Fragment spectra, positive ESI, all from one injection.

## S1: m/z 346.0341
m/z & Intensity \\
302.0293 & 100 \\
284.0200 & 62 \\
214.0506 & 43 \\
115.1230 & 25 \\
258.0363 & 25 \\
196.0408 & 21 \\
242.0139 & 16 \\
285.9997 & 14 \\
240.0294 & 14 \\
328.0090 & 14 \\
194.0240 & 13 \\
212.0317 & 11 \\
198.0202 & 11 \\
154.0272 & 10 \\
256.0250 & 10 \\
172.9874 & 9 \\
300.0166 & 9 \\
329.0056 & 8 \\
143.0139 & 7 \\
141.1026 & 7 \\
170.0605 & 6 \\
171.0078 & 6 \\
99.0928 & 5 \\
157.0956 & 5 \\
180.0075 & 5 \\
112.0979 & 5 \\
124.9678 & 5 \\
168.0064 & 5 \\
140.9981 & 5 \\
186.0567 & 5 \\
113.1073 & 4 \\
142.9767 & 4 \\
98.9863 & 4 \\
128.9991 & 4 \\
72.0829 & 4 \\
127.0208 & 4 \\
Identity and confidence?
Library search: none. No confident formula. Low-mass fragments fit 115.1230 C6H15N2+, 99.0928 C5H11N2+. Retention 32 s.

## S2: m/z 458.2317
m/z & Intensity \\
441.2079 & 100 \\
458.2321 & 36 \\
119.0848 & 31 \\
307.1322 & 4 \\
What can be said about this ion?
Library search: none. Tentative formulas, best first: C21H36N3O6S+ (score 0.10, explains 82%). Retention 38 s.

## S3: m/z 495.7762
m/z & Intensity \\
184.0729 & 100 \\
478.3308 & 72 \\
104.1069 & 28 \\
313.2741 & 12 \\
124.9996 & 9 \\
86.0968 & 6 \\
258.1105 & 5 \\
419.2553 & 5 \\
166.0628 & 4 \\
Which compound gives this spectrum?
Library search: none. No confident formula. Low-mass fragments fit 104.1069 C5H14NO+, 86.0968 C5H12N+. Possible markers: 104.1069 (choline). Retention 97 s.

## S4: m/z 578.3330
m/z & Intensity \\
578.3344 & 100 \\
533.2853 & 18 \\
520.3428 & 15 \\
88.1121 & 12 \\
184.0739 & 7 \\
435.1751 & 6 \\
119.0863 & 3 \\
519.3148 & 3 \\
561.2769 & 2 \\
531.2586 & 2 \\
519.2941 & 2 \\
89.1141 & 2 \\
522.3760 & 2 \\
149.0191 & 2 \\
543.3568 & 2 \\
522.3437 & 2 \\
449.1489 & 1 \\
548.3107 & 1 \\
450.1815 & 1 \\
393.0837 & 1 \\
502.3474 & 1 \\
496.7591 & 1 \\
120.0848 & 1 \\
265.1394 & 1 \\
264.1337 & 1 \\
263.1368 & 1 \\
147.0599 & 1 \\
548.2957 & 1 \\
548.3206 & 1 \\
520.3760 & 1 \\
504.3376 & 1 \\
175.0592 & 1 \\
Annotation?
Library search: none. No confident formula. Low-mass fragments fit 119.0863 C9H11+, 88.1121 C5H14N+. Retention 123 s.

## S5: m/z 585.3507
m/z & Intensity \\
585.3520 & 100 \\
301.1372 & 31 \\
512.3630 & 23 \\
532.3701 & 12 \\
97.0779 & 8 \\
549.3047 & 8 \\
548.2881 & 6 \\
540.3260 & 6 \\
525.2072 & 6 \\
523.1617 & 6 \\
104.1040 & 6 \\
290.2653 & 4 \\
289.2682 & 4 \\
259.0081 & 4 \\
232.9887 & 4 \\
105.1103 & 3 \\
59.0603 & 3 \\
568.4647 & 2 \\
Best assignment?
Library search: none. No confident formula. Losses from the precursor: CH3NO to 540.3260. Low-mass fragments fit 59.0603 C2H7N2+. Retention 123 s.

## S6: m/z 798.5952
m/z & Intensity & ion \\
391.2857 & 100 & C24H39O4+ \\
149.0226 & 15 & C8H5O3+ \\
279.1597 & 8 & C16H23O4+ \\
167.0336 & 6 & C8H7O4+ \\
261.1488 & 3 &  \\
408.3094 & 3 &  \\
Annotation?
Best ion formula, uncertain: C48H80NO8+. This ion alone may not settle the call. Estimated probability 0.79. Retention 256 s.

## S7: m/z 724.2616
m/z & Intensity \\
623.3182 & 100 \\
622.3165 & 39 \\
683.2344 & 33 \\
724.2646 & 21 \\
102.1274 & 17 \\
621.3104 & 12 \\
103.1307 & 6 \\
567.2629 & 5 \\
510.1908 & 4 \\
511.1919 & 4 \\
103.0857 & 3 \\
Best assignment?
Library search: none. No confident formula. Low-mass fragments fit 102.1274 C6H16N+. Retention 288 s.

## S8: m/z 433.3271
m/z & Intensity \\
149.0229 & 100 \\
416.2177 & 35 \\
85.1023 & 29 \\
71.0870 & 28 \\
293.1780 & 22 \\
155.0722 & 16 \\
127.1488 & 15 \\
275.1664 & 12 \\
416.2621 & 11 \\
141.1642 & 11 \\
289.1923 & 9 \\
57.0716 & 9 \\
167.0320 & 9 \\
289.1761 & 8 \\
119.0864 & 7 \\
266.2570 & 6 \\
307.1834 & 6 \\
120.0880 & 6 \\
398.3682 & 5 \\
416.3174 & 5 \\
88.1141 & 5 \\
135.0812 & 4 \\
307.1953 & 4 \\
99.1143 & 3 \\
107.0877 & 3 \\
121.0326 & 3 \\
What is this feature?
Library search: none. No confident formula. Low-mass fragments fit 141.1642 C10H21+, 127.1488 C9H19+, 119.0864 C9H11+, 85.1023 C6H13+. Retention 300 s.

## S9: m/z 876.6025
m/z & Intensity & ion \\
599.5070 & 100 &  \\
858.6006 & 79 &  \\
534.4910 & 57 & C34H64NO3+ \\
859.5145 & 52 &  \\
516.4841 & 25 &  \\
184.0725 & 15 &  \\
696.5528 & 13 & C44H74NO5+ \\
696.5305 & 12 &  \\
413.2585 & 8 &  \\
262.2487 & 7 &  \\
746.5720 & 6 & C41H80NO10+ \\
413.2815 & 6 & C30H37O+ \\
414.2774 & 6 & C29H36NO+ \\
577.5203 & 5 & C37H69O4+ \\
789.4556 & 5 &  \\
818.4987 & 5 &  \\
789.6401 & 5 &  \\
696.5005 & 4 &  \\
714.5513 & 4 &  \\
504.4902 & 4 &  \\
803.4761 & 4 &  \\
552.4977 & 4 &  \\
733.4586 & 3 &  \\
Identity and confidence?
A weak lead: Hex2Cer 34:2;O3, C46H85NO14, [M+H]+. Estimated probability 0.68. Retention 312 s.

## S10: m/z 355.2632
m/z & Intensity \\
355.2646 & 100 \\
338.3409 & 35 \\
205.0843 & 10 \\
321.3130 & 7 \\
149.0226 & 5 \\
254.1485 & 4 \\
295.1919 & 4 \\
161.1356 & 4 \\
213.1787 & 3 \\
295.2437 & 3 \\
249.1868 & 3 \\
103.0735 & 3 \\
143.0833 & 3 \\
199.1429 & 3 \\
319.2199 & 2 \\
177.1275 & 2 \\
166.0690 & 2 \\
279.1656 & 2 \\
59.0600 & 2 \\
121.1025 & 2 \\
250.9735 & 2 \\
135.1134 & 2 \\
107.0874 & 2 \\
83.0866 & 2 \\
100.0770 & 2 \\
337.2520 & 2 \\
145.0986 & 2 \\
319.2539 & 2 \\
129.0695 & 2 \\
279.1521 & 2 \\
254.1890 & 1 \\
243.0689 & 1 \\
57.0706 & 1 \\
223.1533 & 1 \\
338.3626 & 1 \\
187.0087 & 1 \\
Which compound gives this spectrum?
Best ion formula, uncertain: C24H35O2+. The call may need more than this one scan. Retention 315 s.

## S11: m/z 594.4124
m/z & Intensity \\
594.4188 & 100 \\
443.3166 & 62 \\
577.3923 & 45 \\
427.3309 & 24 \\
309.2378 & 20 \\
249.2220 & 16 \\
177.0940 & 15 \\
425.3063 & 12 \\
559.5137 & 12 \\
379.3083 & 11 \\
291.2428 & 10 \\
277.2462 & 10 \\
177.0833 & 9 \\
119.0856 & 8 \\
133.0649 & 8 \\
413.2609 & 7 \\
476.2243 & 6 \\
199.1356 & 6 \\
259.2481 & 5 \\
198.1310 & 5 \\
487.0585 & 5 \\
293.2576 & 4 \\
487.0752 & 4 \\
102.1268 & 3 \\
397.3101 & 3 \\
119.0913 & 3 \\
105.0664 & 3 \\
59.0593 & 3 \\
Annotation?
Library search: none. No confident formula. Low-mass fragments fit 119.0856 C9H11+, 102.1268 C6H16N+. Retention 325 s.

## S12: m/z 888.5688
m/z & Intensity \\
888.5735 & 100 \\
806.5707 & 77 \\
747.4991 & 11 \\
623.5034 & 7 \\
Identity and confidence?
A weak lead: PS 42:5, C48H84NO10P, [M+Na]+. This ion alone may not settle the call. Estimated probability 0.55. Retention 387 s.

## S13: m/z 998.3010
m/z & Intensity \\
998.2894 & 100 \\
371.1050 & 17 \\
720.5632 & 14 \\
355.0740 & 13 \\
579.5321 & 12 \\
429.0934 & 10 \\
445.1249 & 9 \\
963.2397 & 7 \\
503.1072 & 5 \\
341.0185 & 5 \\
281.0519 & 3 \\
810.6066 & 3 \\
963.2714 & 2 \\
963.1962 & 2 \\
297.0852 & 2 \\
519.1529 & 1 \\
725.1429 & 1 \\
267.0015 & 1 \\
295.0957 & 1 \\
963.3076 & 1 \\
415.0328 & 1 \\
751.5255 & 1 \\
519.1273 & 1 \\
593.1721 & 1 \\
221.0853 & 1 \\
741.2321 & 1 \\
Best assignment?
Reads as siloxane background ion. This scan alone may not settle the call. Estimated probability 0.93. Retention 437 s.

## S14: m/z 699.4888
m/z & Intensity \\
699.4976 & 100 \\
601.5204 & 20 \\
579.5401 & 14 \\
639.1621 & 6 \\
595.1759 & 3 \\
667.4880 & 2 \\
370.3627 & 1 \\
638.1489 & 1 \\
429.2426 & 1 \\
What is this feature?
Ion C37H73NaO8P+, likely [M+Na]+ of C37H73O8P; structure open. Retention 489 s.

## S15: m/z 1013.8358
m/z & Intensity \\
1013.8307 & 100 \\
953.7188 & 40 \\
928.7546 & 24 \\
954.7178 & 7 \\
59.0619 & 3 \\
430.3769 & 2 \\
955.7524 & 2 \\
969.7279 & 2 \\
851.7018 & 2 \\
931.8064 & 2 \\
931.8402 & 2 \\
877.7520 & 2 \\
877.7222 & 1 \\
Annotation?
Best ion formula, uncertain: C65H109N2O6+. This ion alone may not settle the call. Retention 615 s.

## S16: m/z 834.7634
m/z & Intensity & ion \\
834.7560 & 100 & precursor \\
561.4885 & 25 & C36H65O4+ \\
563.5040 & 18 & C36H67O4+ \\
575.5059 & 16 & C37H67O4+ \\
537.4853 & 12 & C34H65O4+ \\
549.4877 & 9 & C35H65O4+ \\
535.4742 & 9 & C34H63O4+ \\
577.5197 & 4 & C37H69O4+ \\
547.4741 & 2 & C35H63O4+ \\
589.5103 & 2 &  \\
817.7264 & 1 & C52H97O6+ loss of NH3 \\
184.0710 & 1 &  \\
551.5038 & 1 &  \\
Identity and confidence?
Best ion formula, uncertain: C52H100NO6+. Retention 620 s.

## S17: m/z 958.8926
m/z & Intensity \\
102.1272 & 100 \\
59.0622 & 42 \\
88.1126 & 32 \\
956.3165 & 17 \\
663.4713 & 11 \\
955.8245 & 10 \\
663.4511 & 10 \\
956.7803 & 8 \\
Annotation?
Best ion formula, uncertain: C61H116NO6+. This scan alone may not settle the call. Estimated probability 0.73. Retention 631 s.

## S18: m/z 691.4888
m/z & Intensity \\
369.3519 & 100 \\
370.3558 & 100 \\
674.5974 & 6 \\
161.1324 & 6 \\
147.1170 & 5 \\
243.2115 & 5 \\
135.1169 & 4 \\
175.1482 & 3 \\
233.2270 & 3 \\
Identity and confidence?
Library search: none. No confident formula. Low-mass fragments fit 161.1324 C12H17+, 147.1170 C11H15+. Retention 638 s.

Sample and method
Species: Mus musculus
Study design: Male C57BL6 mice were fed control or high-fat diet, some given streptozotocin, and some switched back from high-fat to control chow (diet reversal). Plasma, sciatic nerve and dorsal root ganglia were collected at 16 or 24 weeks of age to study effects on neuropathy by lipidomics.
This injection: material: plasma; time: 24 weeks of age; treatment: high-fat diet plus streptozotocin, diet reversed to control; strain: C57BL/6
Project: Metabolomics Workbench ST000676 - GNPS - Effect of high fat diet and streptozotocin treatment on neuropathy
